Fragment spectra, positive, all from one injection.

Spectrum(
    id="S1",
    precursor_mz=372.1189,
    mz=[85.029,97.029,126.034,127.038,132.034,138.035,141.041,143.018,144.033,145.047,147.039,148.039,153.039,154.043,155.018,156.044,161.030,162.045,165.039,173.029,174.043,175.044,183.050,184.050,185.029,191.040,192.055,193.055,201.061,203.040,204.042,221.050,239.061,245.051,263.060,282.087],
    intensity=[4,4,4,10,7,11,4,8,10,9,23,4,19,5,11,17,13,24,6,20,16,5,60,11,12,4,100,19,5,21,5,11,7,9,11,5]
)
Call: Precursor loses C6H12O6 to 192.055. Candidate ion formulas, none certain: C16H20F2N3O3S+ (100% of fragment height). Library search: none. tR 0.3 min.

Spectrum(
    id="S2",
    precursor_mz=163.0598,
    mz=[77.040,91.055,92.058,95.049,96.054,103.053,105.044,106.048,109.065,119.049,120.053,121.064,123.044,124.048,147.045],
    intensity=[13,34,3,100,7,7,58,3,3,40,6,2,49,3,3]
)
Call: Best ion formula, uncertain: C6H11O5+. A better scan would help confirm this. Much of the strong signal is not assigned to this ion. tR 0.3 min.

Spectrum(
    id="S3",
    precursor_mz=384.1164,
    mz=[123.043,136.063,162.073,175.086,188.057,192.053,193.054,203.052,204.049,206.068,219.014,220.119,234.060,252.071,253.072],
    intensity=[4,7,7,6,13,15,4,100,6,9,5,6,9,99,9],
    ion=["","","","C10H11N2O+","C8H6N5O+","C9H8N2O3+•","","C3H11N2O8+","C7H10NO6+","C8H8N5O2+","","","","",""]
)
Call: Likely S-N6-succinyladenosine, O=C(O)CC(Nc1ncnc2c1ncn2C1OC(CO)C(O)C1O)C(=O)O (C14H17N5O8, [M+H]+). Estimated probability 0.72. tR 0.7 min.
Structure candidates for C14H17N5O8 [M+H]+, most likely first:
S-N6-succinyladenosine, O=C(O)CC(Nc1ncnc2c1ncn2C1OC(CO)C(O)C1O)C(=O)O (72%)
none of these (28%)

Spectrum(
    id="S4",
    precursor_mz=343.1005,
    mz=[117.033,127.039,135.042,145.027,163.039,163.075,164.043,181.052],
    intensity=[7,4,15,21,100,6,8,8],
    ion=["C8H5O+","","","C9H5O2+","C9H7O3+","C10H11O2+","",""]
)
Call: [M+H]+ of C15H18O9; a weak lead is Caffeic acid hexoside, O=C(C=Cc1ccc(O)c(O)c1)OC1OC(CO)C(O)C(O)C1O or something close to it. Estimated probability 0.60. tR 1.8 min.
Structure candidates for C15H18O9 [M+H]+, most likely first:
Caffeic acid hexoside, O=C(C=Cc1ccc(O)c(O)c1)OC1OC(CO)C(O)C(O)C1O (60%)
Caffeic acid 3-glucoside, O=C(O)C=Cc1ccc(O)c(OC2OC(CO)C(O)C(O)C2O)c1 (4%)
none of these (36%)

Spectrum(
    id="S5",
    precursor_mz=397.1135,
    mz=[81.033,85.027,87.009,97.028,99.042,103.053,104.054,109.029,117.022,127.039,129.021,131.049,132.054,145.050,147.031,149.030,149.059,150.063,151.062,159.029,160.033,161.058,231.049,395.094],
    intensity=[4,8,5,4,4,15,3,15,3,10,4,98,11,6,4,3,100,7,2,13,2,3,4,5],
    ion=["","C4H5O2+","","C5H5O2+","","C8H7+","","C6H5O2+","","C6H7O3+","","C9H7O+","","C6H9O4+","","","C9H9O2+","","","C6H7O5+","","","C9H11O7+",""]
)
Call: C18H21O10+; most likely C18H20O10 as [M+H]+. No structure assigned. Estimated probability 0.74. tR 3.2 min.
Structure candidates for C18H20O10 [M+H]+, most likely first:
O=C(O)CC(=O)OCC1OC(OC(=O)C=Cc2ccccc2)C(O)C(O)C1O (in silico) (17%)
none of these (83%)

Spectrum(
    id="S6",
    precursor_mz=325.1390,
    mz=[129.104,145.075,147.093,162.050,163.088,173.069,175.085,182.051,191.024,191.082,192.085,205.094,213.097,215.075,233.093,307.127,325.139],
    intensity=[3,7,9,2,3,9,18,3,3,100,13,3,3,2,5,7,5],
    ion=["","C9H9N2+","C9H11N2+","","","","","","","C10H11N2O2+ (piece *n1c(=O)c(=O)[nH]c2cc(C)c(C)cc21)","","","","","C12H13N2O3+ (piece *C(O)Cn1c(=O)c(=O)[nH]c2cc(C)c(C)cc21)","C15H19N2O5+","precursor"]
)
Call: Likely Quinoxalinedione + 2Methyl +, Cc1cc2[nH]c(=O)c(=O)n(CC(O)C(O)C(O)CO)c2cc1C (C15H20N2O6, [M+H]+). Class: Diazanaphthalenes. Estimated probability 0.78. tR 3.2 min.
Structure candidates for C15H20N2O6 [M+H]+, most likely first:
Quinoxalinedione + 2Methyl +, Cc1cc2[nH]c(=O)c(=O)n(CC(O)C(O)C(O)CO)c2cc1C (78%)
Cc1cc2[nH]c(=O)c(=O)[nH]c2c(CC(O)C(O)C(O)CO)c1C (5%)
none of these (17%)

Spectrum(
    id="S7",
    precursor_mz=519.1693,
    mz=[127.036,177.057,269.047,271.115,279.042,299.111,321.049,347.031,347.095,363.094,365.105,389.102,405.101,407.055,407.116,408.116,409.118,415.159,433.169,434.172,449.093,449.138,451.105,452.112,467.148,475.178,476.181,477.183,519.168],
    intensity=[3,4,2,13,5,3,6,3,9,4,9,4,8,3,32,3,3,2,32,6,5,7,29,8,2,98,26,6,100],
    ion=["","","","","","","","","","C14H19O11+","","","","","","","","","","","C15H22NaO14+","","C15H24NaO14+","","","C19H32NaO12+","","","precursor"]
)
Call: Best ion formula, uncertain: C20H32NaO14+. Estimated probability 0.53. tR 3.3 min.

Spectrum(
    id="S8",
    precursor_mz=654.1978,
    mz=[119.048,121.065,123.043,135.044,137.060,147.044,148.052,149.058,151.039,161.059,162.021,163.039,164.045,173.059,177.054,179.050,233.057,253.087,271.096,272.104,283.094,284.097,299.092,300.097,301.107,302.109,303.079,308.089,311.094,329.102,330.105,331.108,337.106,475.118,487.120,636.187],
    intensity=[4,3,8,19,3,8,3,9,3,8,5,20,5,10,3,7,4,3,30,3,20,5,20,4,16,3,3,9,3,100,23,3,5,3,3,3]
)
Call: Candidate ion formulas, none certain: C36H32NO11+ (94% of fragment height). The first would be C36H31NO11 as [M+H]+. Under C36H32NO11+: assigned ions: 337.106 C20H17O5+, 329.102 C18H17O6+, 301.107 C17H17O5+, 299.092 C17H15O5+, 283.094 C17H15O4+, 271.096 C16H15O4+, 179.050 C13H7O+, 173.059 C11H9O2+, 163.039 C9H7O3+, 161.059 C10H9O2+, 149.058 C9H9O2+, 147.044 C9H7O2+, 135.044 C8H7O2+, 123.043 C7H7O2+. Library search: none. tR 3.3 min.

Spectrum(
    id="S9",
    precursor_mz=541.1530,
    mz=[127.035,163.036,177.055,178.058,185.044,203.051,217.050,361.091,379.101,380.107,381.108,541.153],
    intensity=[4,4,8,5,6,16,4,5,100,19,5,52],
    ion=["C4H8NaO3+","C7H8NaO3+","C10H9O3+","","C8H9O5+","C6H12NaO6+","C12H9O4+","C16H18NaO8+","","","","precursor"]
)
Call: [M+Na]+ of C22H30O14; a weak lead is COc1cc(C=CC(=O)OCC2OC(CO)(OC3OC(CO)C(O)C(O)C3O)C(O)C2O)ccc1O or something close to it. Class: Cinnamic acids and derivatives. Estimated probability 0.52. tR 3.4 min.
Structure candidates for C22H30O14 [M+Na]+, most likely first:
Arillatose B, COc1cc(C=CC(=O)OCC2OC(OC3(CO)OC(CO)C(O)C3O)C(O)C(O)C2O)ccc1O (17%)
COc1cc(C=CC(=O)OCC2OC(CO)(OC3OC(CO)C(O)C(O)C3O)C(O)C2O)ccc1O (6%)
Sibiricose A5, COc1cc(C=CC(=O)OC2C(O)C(CO)OC2(CO)OC2OC(CO)C(O)C(O)C2O)ccc1O (5%)
none of these (72%)

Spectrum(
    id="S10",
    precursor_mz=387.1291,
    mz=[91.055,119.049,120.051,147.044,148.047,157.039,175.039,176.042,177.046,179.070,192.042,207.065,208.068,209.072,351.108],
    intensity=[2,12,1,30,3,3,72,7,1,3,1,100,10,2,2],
    ion=["","C8H7O+","","C9H7O2+","","","C10H7O3+","","","","","C11H11O4+","","",""]
)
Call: Likely Sinapoylhexoside, COc1cc(C=CC(=O)OC2OC(CO)C(O)C(O)C2O)cc(OC)c1O or a close isomer (C17H22O10, [M+H]+). Class: Cinnamic acids and derivatives. Estimated probability 0.78. tR 3.4 min.
Structure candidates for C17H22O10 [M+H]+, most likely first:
COc1cc(C=CC(=O)OCC2OC(O)C(O)C(O)C2O)cc(OC)c1O (11%)
Sinapoylhexoside, COc1cc(C=CC(=O)OC2OC(CO)C(O)C(O)C2O)cc(OC)c1O (10%)
none of these (79%)

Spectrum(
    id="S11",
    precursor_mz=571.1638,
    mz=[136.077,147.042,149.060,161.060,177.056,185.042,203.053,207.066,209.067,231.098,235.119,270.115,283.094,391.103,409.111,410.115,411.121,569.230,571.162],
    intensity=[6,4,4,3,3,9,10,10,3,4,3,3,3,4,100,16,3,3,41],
    ion=["","","","","","C6H10NaO5+","C6H12NaO6+","C11H11O4+","","","","","","","C17H22NaO10+","","","","precursor"]
)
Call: Likely Sibiricose A6, COc1cc(C=CC(=O)OC2C(O)C(CO)OC2(CO)OC2OC(CO)C(O)C(O)C2O)cc(OC)c1O or a close isomer (C23H32O15, [M+Na]+). Estimated probability 0.88. tR 3.4 min.

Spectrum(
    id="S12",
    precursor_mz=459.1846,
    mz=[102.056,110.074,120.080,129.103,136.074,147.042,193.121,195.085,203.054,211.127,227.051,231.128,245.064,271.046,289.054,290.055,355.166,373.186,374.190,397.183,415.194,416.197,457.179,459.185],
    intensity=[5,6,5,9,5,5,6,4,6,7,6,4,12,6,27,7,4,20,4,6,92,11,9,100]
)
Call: Precursor loses CO2 to 415.194, C3H2O3 to 373.186. Small ions: 129.103 C6H13N2O+, 120.080 C8H10N+. No formula scored well. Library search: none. tR 3.5 min.

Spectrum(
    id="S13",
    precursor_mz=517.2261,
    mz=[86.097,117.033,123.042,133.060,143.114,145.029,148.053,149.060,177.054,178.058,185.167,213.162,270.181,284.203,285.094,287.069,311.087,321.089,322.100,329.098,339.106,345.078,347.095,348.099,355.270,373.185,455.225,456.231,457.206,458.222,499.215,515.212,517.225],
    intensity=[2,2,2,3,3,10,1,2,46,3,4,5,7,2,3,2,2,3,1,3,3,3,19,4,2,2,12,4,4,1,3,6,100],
    ion=["","","C5H8NaO2+","","","C9H5O2+","","","C10H9O3+","","","","","","C11H18NaO7+","","","","","","C14H20NaO8+","C12H18NaO10+","","","","","C21H36NaO9+","","","","C22H36NaO11+","","precursor"]
)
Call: C22H38NaO12+; most likely C22H38O12 as [M+Na]+. No structure assigned. A better scan would help confirm this. Estimated probability 0.78. tR 3.6 min.

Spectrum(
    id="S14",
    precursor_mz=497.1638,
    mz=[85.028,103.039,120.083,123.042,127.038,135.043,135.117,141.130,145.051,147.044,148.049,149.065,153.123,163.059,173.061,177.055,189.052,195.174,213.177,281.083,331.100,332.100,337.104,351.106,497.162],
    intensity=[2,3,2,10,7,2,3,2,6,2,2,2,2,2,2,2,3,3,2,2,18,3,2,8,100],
    ion=["C4H5O2+","C4H7O3+","","C5H8NaO2+","C6H7O3+","C8H7O2+","C10H15+","","C6H9O4+","C9H7O2+","","","","C6H11O5+","","C10H9O3+","C9H10NaO3+","C13H23O+","","C8H18NaO9+","","","","C15H20NaO8+","precursor"]
)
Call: Best ion formula, uncertain: C21H30NaO12+. Estimated probability 0.74. tR 3.7 min.

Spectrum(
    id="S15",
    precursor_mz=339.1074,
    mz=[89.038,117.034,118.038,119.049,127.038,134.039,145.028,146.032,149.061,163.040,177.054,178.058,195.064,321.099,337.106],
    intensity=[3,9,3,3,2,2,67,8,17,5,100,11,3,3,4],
    ion=["","C8H5O+","","","","","C9H5O2+","","C9H9O2+","","C10H9O3+","","","",""]
)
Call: [M+H-H2O]+ of C16H20O9; a weak lead is HY-N2723, COc1cc(C=CC(=O)OCC2OC(O)C(O)C(O)C2O)ccc1O or something close to it. Estimated probability 0.51. tR 3.9 min.
Structure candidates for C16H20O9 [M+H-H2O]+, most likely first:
HY-N2723, COc1cc(C=CC(=O)OCC2OC(O)C(O)C(O)C2O)ccc1O (10%)
Feruloyl Hexoside, COc1cc(C=CC(=O)OC2OC(CO)C(O)C(O)C2O)ccc1O (10%)
none of these (80%)

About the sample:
Source given for the study: food metagenome
Mass spectrometer: maXis
Study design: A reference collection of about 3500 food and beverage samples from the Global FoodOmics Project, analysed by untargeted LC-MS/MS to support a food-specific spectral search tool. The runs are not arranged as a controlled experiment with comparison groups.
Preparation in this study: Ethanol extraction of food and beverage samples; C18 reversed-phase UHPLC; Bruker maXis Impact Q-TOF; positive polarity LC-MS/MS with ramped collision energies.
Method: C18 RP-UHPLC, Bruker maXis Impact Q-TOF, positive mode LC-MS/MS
Material: food and beverage
Extract: ethanol
Dataset: Global Foodomics dataset 3500
